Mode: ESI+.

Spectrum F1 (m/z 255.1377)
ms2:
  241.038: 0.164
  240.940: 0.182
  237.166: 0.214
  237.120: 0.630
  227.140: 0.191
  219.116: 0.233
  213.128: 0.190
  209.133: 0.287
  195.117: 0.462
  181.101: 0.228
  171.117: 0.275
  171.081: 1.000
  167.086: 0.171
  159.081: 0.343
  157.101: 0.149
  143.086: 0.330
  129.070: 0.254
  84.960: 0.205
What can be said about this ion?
Precursor loses 2 H2O to 219.116, C2H2O to 213.128, CH2O2 to 209.133, C2H4O2 to 195.117. By mass alone: 171.117 C13H15+, 157.101 C12H13+, 143.086 C11H11+, 129.070 C10H9+. Retention time: 10.4 min. Energy setting: 32.

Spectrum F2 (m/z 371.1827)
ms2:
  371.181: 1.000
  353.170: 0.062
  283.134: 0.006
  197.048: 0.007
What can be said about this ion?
The ion is C20H28NaO5+. A better scan would help confirm this. Retention time: 10.4 min. Energy setting: 32.

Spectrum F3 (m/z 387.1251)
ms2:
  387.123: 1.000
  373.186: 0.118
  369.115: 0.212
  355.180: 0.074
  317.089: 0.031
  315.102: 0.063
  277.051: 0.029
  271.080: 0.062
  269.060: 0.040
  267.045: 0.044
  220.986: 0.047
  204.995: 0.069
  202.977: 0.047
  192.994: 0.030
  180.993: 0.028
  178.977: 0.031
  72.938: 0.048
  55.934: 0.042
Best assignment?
Precursor loses H2O to 369.115. Retention time: 10.4 min. Energy setting: 32.

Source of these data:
Instrument: Thermo Q Exactive HF-X Orbitrap
Study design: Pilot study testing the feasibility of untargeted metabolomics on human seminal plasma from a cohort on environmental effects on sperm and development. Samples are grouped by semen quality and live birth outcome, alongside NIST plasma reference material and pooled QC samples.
Run type: pooled QC
This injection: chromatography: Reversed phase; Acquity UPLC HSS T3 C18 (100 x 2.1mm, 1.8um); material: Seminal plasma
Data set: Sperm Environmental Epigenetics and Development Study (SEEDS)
